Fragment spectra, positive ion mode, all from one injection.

{"spectrumId": 1, "selectedIonMz": 758.5683, "z": "1+", "peaks": [[422.3823, 2], [478.3697, 40], [479.3739, 12], [480.3743, 2], [496.3790, 100, "C25H55NO6P+"], [497.3855, 30], [498.3903, 5], [502.3707, 71], [503.3566, 27], [504.3388, 5], [520.3495, 19], [521.3523, 7], [575.5635, 23], [576.5569, 11], [577.5321, 2], [635.5638, 2]]}
Result: Tentative composition C42H81NO8P+. A better scan would help confirm this. tR 11.7 min.

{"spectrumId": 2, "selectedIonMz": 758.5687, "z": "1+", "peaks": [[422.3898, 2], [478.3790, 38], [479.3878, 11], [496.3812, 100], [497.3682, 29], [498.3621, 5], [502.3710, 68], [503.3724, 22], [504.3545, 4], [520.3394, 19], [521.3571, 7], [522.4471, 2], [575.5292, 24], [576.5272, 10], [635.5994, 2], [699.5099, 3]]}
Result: Tentative composition C42H81NO8P+. A better scan would help confirm this. tR 11.7 min.

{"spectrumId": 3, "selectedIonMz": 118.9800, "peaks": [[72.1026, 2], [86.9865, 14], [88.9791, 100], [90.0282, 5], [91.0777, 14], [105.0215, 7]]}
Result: Likely inorganic or metal-containing ion. A better scan would help confirm this. tR 11.7 min.

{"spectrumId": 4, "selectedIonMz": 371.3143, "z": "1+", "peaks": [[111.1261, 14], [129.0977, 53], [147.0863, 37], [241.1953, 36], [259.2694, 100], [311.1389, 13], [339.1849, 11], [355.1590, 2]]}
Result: Tentative composition C22H43O4+. A better scan would help confirm this. Much of the strong signal is not assigned to this ion. tR 11.7 min.

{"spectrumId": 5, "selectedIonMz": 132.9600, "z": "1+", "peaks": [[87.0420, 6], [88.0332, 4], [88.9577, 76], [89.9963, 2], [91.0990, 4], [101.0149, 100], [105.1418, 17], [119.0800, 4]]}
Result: Likely inorganic or metal-containing ion. A better scan would help confirm this. tR 11.7 min.

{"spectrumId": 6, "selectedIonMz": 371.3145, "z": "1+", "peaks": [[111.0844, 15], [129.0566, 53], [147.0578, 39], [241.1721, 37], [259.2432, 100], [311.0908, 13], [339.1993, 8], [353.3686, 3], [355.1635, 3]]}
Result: Tentative composition C22H43O4+. A better scan would help confirm this. Much of the strong signal is not assigned to this ion. tR 11.7 min.

{"spectrumId": 7, "selectedIonMz": 758.5682, "z": "1+", "peaks": [[478.4277, 38, "C30H56NO3+"], [479.4248, 11, "C27H60O4P+"], [496.4083, 100, "C26H59NO5P+"], [497.3817, 31], [498.3868, 5], [502.3881, 69], [503.3618, 22], [504.3589, 5], [520.3634, 19], [521.3792, 7], [575.5652, 22], [576.5526, 10], [577.5224, 2], [635.6183, 3]]}
Result: Tentative composition C42H81NO8P+. A better scan would help confirm this. tR 11.7 min.

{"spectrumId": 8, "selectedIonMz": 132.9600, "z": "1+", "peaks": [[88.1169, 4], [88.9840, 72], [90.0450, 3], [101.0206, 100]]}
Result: Likely inorganic or metal-containing ion. A better scan would help confirm this. tR 11.7 min.

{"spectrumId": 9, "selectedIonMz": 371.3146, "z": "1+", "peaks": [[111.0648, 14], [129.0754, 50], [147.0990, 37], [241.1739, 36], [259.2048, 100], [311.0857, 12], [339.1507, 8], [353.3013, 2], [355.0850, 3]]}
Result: Tentative composition C22H43O4+. A better scan would help confirm this. Much of the strong signal is not assigned to this ion. tR 11.7 min.

{"spectrumId": 10, "selectedIonMz": 758.5687, "z": "1+", "peaks": [[443.3359, 2], [478.3889, 40, "C29H52NO4+"], [479.3704, 11, "C29H51O5+"], [496.3919, 100, "C29H55NO3P+"], [497.3778, 31, "C29H54O4P+"], [498.3484, 6], [502.3457, 74, "C23H53NO8P+"], [503.3723, 25], [504.4254, 6], [520.3636, 19], [521.3519, 8], [522.3407, 2], [575.5508, 26, "C35H76O3P+"], [576.5306, 9], [577.5494, 3], [635.6347, 4]]}
Result: Tentative composition C42H81NO8P+. tR 11.7 min.

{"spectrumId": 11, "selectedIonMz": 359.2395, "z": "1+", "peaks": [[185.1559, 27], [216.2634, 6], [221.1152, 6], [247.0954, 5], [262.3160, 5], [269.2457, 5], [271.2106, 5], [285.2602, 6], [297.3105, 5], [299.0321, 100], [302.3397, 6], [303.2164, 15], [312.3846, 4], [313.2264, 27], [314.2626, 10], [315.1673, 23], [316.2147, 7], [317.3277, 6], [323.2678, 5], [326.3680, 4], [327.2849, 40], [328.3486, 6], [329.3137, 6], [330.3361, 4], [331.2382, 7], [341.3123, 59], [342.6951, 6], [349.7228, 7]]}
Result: Likely siloxane background ion. A better scan would help confirm this. tR 11.7 min.

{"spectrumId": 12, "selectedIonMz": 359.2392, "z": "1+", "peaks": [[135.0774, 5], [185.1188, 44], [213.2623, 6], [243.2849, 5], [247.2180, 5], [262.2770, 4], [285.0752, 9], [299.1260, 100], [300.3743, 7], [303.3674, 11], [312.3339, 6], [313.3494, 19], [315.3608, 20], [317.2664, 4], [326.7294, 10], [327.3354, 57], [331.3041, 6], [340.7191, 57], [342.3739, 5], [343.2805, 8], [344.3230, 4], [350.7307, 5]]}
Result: Likely siloxane background ion. A better scan would help confirm this. tR 11.8 min.

{"spectrumId": 13, "selectedIonMz": 371.3143, "z": "1+", "peaks": [[111.1496, 14], [129.0953, 50], [147.1021, 38, "C7H15O3+"], [241.2008, 36], [259.2656, 100, "C16H35O2+"], [311.1246, 13], [339.2416, 9], [353.2898, 3], [355.2011, 4]]}
Result: Tentative composition C22H43O4+. A better scan would help confirm this. tR 11.8 min.

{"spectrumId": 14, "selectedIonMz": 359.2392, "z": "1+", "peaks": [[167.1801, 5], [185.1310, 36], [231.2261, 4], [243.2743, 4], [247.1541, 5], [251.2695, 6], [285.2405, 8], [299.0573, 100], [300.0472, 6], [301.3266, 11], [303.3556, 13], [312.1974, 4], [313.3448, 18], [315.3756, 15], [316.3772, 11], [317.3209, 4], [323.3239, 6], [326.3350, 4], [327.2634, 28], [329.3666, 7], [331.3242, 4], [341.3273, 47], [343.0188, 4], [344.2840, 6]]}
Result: Likely siloxane background ion. A better scan would help confirm this. tR 11.8 min.

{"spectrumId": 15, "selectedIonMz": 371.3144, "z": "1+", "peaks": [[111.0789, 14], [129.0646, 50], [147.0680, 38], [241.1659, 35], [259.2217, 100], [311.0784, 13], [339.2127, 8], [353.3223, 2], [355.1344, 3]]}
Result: Tentative composition C22H43O4+. A better scan would help confirm this. Much of the strong signal is not assigned to this ion. tR 11.8 min.

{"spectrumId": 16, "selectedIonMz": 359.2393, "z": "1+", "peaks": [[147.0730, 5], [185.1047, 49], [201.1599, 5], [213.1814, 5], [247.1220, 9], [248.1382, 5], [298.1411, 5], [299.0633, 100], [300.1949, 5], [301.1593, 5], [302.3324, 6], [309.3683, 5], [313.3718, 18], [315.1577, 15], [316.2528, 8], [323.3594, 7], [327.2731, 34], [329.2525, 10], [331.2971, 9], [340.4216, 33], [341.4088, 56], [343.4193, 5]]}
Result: Likely siloxane background ion. A better scan would help confirm this. tR 11.8 min.

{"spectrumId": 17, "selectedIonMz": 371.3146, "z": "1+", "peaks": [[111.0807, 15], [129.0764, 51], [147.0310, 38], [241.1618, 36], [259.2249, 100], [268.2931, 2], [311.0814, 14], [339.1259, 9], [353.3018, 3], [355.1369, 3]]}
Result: Tentative composition C22H43O4+. A better scan would help confirm this. Much of the strong signal is not assigned to this ion. tR 11.8 min.

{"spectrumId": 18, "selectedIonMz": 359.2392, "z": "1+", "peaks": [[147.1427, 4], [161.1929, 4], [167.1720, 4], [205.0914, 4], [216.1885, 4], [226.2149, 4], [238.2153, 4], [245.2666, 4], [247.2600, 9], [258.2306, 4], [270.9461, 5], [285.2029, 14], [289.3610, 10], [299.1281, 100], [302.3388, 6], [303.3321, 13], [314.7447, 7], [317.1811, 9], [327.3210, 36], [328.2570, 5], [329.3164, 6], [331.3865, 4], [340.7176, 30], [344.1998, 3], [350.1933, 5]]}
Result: Likely siloxane background ion. A better scan would help confirm this. tR 11.8 min.

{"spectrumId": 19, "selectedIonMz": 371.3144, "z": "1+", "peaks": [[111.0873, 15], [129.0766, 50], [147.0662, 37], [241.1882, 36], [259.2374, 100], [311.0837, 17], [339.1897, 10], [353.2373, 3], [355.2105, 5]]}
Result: Tentative composition C22H43O4+. A better scan would help confirm this. Much of the strong signal is not assigned to this ion. tR 11.8 min.

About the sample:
Sample origin: Homo sapiens
Mass spectrometer: LTQ Orbitrap Velos (Thermo Scientific)
Material: maternal plasma
Data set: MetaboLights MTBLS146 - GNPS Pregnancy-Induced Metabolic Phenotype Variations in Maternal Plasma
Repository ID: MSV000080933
